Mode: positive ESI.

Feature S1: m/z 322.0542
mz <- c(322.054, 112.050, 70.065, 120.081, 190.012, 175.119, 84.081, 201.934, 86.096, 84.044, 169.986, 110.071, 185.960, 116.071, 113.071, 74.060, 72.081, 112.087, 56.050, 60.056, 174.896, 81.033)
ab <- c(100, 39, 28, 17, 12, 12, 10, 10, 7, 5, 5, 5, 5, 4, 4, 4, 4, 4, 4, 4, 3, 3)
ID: Mass differences fit C5H8O4 to 190.012. Low-mass fragments fit 120.081 C8H10N+, 116.071 C5H10NO2+, 113.071 C5H9N2O+, 112.087 C5H10N3+, 112.050 C4H6N3O+, 110.071 C5H8N3+, 86.096 C5H12N+, 84.081 C5H10N+, 84.044 C4H6NO+, 81.033 C5H5O+, 74.060 C3H8NO+, 72.081 C4H10N+, 70.065 C4H8N+, 56.050 C3H6N+. Possible markers: 120.081 (phenylalanine immonium), 86.096 (leucine or isoleucine immonium), 84.081 (lysine or pipecolate immonium). Formula candidates: C8H13N5O7P+ 0.33. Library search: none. Observed at 29 s.

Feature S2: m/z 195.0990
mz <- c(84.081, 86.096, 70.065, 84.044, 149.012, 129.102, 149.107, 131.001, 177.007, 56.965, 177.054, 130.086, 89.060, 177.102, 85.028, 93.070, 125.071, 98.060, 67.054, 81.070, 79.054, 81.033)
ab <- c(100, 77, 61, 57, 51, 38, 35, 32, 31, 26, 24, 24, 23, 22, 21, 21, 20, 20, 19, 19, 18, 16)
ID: Low-mass fragments fit 149.107 C9H13N2+, 130.086 C6H12NO2+, 129.102 C6H13N2O+, 125.071 C6H9N2O+, 89.060 C4H9O2+, 86.096 C5H12N+, 85.028 C4H5O2+, 84.081 C5H10N+, 81.070 C6H9+, 70.065 C4H8N+, 67.054 C5H7+. Possible markers: 89.060 (polyethylene glycol unit), 86.096 (leucine or isoleucine immonium), 84.081 (lysine or pipecolate immonium). No confident formula. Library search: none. Observed at 26 s.

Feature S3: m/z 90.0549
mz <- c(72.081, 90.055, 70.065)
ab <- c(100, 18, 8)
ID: Composition C3H8NO2+; not identified further. Some main peaks are unassigned, so the spectrum may be mixed. Observed at 22 s.

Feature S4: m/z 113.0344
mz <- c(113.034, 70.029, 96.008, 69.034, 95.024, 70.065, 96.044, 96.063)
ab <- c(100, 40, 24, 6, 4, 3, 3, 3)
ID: Tentatively Uracil, O=c1cc[nH]c(=O)[nH]1 or a related isomer (C4H4N2O2, [M+H]+). Likely class: Diazines. Observed at 24 s.
Chance of each structure for C4H4N2O2 [M+H]+: Uracil, O=c1cc[nH]c(=O)[nH]1 (40%) | other (60%)
Assigned peaks: 70.029 C3H4NO+ loss of HNCO | 95.024 C4H3N2O+ loss of H2O | 96.008 C4H2NO2+ loss of NH3 | 113.034 C4H5N2O2+ (precursor)

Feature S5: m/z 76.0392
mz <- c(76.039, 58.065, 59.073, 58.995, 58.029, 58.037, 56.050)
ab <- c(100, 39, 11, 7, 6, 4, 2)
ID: C2H6NO2+; most likely C2H5NO2 as [M+H]+. No structure assigned. Observed at 20 s.

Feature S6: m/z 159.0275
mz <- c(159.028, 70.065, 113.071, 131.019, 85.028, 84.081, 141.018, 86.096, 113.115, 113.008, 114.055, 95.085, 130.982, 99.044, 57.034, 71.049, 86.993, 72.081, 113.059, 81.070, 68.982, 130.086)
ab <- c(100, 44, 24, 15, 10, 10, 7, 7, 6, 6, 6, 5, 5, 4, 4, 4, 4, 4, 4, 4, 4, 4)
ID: Ion formula probably C5H4N4NaO+. This ion alone may not settle the call. Observed at 24 s.

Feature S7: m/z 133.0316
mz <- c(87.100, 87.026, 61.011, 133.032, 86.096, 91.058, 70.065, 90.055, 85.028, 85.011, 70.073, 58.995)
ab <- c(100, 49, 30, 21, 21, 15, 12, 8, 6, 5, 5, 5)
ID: Mass differences fit CH2O2 to 87.026. Low-mass fragments fit 85.028 C4H5O2+. No confident formula. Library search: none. Observed at 24 s.

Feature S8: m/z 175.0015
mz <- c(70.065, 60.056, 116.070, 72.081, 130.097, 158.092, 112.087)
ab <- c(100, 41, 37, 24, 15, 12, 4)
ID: No confident formula. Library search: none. Observed at 25 s.

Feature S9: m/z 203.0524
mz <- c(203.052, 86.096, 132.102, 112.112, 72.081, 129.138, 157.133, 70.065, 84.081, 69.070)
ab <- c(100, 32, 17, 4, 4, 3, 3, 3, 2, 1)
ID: No confident formula. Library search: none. Observed at 25 s.

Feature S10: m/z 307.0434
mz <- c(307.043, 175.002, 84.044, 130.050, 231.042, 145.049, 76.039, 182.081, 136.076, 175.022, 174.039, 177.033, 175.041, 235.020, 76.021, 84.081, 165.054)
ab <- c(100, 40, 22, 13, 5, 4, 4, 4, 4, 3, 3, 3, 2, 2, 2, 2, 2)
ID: [M+K]+ of C10H12N4O5; best candidate, uncertain: Inosine, O=c1nc[nH]c2c1ncn2C1OC(CO)C(O)C1O. This ion alone may not settle the call. Observed at 29 s.
Assigned peaks: 76.039 C2H6NO2+ | 84.044 C4H6NO+ | 84.081 C5H10N+ | 130.050 C5H8NO3+ | 136.076 C8H10NO+ | 145.049 C6H9O4+ | 174.039 C6H8NO5+ | 175.002 C5H4KN4O+ | 182.081 C9H12NO3+ | 307.043 C10H12KN4O5+ (precursor)

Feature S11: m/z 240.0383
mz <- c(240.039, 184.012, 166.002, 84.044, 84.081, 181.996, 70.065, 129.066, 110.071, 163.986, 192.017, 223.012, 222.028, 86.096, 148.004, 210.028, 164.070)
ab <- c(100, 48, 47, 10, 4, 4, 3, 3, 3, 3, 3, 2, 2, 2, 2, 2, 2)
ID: Low-mass fragments fit 129.066 C5H9N2O2+, 84.044 C4H6NO+. Possible markers: 84.044 (glutamate or glutamine fragment). No confident formula. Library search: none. Observed at 22 s.

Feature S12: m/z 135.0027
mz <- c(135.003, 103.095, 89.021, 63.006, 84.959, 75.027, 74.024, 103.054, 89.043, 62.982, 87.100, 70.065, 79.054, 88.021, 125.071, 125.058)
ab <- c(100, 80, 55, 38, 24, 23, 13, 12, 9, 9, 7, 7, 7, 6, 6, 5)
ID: No confident formula. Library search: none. Observed at 20 s.

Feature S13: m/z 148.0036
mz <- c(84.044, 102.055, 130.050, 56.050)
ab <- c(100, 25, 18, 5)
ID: Composition C2H7NNaO3S+; not identified further. This ion alone may not settle the call. Some main peaks are unassigned, so the spectrum may be mixed. Observed at 27 s.

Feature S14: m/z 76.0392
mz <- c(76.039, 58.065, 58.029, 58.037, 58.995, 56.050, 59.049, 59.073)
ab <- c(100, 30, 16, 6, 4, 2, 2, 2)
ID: Composition C2H6NO2+; not identified further. Observed at 31 s.

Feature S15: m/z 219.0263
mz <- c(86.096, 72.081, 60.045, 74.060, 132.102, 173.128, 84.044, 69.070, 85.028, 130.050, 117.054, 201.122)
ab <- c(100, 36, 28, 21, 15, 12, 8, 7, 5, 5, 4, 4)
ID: Low-mass fragments fit 85.028 C4H5O2+, 84.044 C4H6NO+, 74.060 C3H8NO+, 60.045 C2H6NO+. No confident formula. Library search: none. Observed at 26 s.

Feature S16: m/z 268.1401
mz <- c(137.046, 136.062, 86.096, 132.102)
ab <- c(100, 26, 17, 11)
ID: C11H18N5O3+; most likely C11H17N5O3 as [M+H]+. No structure assigned. Likely class: Carboxylic acids and derivatives. Observed at 26 s.
Assigned peaks: 86.096 C5H12N+ | 132.102 C6H14NO2+ | 136.062 C5H6N5+ | 137.046 C5H5N4O+

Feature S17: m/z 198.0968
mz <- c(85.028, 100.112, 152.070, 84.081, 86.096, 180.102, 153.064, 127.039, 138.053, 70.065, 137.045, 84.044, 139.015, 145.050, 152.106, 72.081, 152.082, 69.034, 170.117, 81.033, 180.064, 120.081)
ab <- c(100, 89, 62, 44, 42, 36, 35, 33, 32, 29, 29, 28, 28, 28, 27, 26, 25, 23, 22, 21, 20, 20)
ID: Low-mass fragments fit 152.082 C7H10N3O+, 137.045 C5H5N4O+. No confident formula. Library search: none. Observed at 29 s.

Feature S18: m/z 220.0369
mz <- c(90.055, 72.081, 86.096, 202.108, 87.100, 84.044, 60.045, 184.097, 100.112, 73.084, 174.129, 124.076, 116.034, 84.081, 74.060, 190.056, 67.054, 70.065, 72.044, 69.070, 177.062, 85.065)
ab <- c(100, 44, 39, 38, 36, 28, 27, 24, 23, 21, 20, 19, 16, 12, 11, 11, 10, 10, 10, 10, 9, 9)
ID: C9H11KNO3+; most likely C9H11NO3 as [M+K]+. No structure assigned. Observed at 24 s.

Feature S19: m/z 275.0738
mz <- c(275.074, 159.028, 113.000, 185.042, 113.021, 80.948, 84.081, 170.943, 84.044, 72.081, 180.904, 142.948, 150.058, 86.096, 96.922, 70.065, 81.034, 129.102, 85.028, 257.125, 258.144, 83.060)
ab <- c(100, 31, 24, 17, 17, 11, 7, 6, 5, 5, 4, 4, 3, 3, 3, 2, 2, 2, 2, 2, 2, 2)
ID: Mass differences fit C6H10O5 to 113.021. Low-mass fragments fit 85.028 C4H5O2+, 84.081 C5H10N+, 84.044 C4H6NO+, 83.060 C4H7N2+, 81.034 C5H5O+, 72.081 C4H10N+, 70.065 C4H8N+. Possible markers: 84.081 (lysine or pipecolate immonium), 84.044 (glutamate or glutamine fragment). No confident formula. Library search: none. Observed at 24 s.

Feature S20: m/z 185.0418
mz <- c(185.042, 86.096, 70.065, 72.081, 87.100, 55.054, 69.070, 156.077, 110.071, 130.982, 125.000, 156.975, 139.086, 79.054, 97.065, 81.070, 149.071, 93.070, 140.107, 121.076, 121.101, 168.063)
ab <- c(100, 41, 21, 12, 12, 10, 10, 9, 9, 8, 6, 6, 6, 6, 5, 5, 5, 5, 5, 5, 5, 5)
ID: Low-mass fragments fit 55.054 C4H7+. No confident formula. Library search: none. Observed at 27 s.

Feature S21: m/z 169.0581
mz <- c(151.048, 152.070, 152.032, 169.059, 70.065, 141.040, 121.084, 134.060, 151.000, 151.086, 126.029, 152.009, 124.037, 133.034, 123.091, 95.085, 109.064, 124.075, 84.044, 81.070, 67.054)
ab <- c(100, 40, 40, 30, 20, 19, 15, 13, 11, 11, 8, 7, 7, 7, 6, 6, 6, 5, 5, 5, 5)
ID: C5H10N2NaO3+; most likely C5H10N2O3 as [M+Na]+. No structure assigned. Likely class: Carboxylic acids and derivatives. A better scan would help confirm this. Observed at 20 s.
Chance of each structure for C5H10N2O3 [M+Na]+: Glutamine, NC(=O)CCC(N)C(=O)O (48%) | Isoglutamine, NC(=O)C(N)CCC(=O)O (4%) | other (48%)
Assigned peaks: 67.054 C5H7+ | 70.065 C4H8N+ loss of CH2NNaO3 | 84.044 C4H6NO+ loss of CH4NNaO2 | 124.037 C4H7NNaO2+ loss of CH3NO | 151.048 C5H8N2NaO2+ loss of H2O | 152.032 C5H7NNaO3+ loss of NH3 | 169.059 C5H10N2NaO3+ (precursor)

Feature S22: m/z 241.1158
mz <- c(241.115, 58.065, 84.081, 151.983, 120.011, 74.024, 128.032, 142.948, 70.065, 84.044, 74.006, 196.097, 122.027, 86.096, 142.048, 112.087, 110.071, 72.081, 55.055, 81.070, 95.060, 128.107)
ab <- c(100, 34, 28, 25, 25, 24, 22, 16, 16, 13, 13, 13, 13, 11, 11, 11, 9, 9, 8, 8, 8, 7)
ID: C9H18N2NaO4+; most likely C9H18N2O4 as [M+Na]+. No structure assigned. Likely class: Carboxylic acids and derivatives. Observed at 28 s.
Assigned peaks: 55.055 C4H7+ | 58.065 C3H8N+ | 70.065 C4H8N+ | 72.081 C4H10N+ | 74.024 C2H4NO2+ | 81.070 C6H9+ | 84.044 C4H6NO+ | 84.081 C5H10N+ | 86.096 C5H12N+ | 95.060 C5H7N2+ | 128.032 C3H7NNaO3+ | 128.107 C7H14NO+ | 142.048 C4H9NNaO3+ loss of C5H9NO | 241.115 C9H18N2NaO4+ (precursor)

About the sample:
Organism: Mus musculus
Instrument: Q Exactive
Run details: stomach position: right; health: Chagas disease (infected); material: stomach tissue; method: C8 reverse phase, positive ESI, Q Exactive Plus, ddMS2; time: 89 days
Project: Mice GIMap Stomach Positive
Repository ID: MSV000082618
